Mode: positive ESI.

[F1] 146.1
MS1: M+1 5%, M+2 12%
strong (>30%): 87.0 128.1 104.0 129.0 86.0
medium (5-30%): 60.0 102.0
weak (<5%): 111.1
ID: Ion formula probably C5H12N3O2+. This spectrum alone may not be enough to confirm it. Observed at 9.9 min. CE 35.

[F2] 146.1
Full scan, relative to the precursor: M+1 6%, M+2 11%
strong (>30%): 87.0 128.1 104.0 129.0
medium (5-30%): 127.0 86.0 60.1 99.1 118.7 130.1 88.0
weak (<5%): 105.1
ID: Ion formula probably C5H12N3O2+. This spectrum alone may not be enough to confirm it. Observed at 10.0 min. CE 35.

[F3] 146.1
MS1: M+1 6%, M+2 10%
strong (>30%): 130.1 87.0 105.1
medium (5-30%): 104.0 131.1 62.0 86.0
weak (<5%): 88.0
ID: Ion formula probably C5H12N3O2+. This spectrum alone may not be enough to confirm it. Observed at 10.0 min. CE 35.

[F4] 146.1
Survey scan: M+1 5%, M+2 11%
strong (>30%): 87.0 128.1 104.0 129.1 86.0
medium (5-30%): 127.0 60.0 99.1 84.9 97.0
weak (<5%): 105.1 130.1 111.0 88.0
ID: Ion formula probably C5H12N3O2+. This spectrum alone may not be enough to confirm it. Observed at 10.0 min. CE 35.

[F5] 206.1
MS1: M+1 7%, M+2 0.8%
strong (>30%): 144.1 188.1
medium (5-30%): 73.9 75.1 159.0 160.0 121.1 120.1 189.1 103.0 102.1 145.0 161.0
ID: Ion formula probably C11H12NO3+. This spectrum alone may not be enough to confirm it. Observed at 10.1 min. CE 35.

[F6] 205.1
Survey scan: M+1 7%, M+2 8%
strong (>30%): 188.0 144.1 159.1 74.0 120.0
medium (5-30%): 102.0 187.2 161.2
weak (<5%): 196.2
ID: Ion formula probably C7H13N2O5+. This spectrum alone may not be enough to confirm it. Observed at 10.1 min. CE 35.

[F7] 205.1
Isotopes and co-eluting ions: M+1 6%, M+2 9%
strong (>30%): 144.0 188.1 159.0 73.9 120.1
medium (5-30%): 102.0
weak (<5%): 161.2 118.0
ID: Ion formula probably C7H13N2O5+. This spectrum alone may not be enough to confirm it. Observed at 10.1 min. CE 35.

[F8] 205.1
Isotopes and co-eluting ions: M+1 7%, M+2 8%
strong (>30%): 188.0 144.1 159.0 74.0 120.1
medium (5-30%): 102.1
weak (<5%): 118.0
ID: Ion formula probably C7H13N2O5+. This spectrum alone may not be enough to confirm it. Observed at 10.1 min. CE 35.

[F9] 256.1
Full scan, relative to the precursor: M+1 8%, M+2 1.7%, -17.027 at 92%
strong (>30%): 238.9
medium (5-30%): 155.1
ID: Ion formula probably C9H22NO7+. This spectrum alone may not be enough to confirm it. Observed at 10.1 min. CE 35.

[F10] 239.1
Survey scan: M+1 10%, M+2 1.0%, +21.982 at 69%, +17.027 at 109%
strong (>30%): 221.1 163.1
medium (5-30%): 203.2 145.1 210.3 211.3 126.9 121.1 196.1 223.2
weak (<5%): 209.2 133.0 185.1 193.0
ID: Ion formula probably C9H19O7+. This spectrum alone may not be enough to confirm it. Observed at 10.2 min. CE 35.

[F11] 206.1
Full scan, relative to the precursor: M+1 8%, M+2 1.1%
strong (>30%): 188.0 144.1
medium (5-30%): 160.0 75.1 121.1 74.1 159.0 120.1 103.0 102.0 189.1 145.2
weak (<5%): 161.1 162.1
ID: Ion formula probably C11H12NO3+. This spectrum alone may not be enough to confirm it. Observed at 10.2 min. CE 35.

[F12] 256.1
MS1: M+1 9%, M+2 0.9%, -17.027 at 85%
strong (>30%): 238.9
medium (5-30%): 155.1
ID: Ion formula probably C9H22NO7+. This spectrum alone may not be enough to confirm it. Observed at 10.2 min. CE 35.

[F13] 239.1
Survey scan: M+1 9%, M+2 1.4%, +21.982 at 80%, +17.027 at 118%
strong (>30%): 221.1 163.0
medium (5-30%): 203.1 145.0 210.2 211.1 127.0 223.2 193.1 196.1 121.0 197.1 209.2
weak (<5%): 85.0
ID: Ion formula probably C9H19O7+. This spectrum alone may not be enough to confirm it. Observed at 10.2 min. CE 35.

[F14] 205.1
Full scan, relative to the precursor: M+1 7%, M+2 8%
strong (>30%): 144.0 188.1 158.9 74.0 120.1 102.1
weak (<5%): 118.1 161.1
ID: Ion formula probably C7H13N2O5+. This spectrum alone may not be enough to confirm it. Observed at 10.2 min. CE 35.

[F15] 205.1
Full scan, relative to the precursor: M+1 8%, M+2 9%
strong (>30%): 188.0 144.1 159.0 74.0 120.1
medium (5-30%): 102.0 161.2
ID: Ion formula probably C7H13N2O5+. This spectrum alone may not be enough to confirm it. Observed at 10.2 min. CE 35.

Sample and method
Listed for the study as a whole: Medicago truncatula, blank sample
MS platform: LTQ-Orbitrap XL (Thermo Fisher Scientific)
Sample: organism: Medicago truncatula; treatment: 15N-labeled; cultivar: Jemalong A17
Study: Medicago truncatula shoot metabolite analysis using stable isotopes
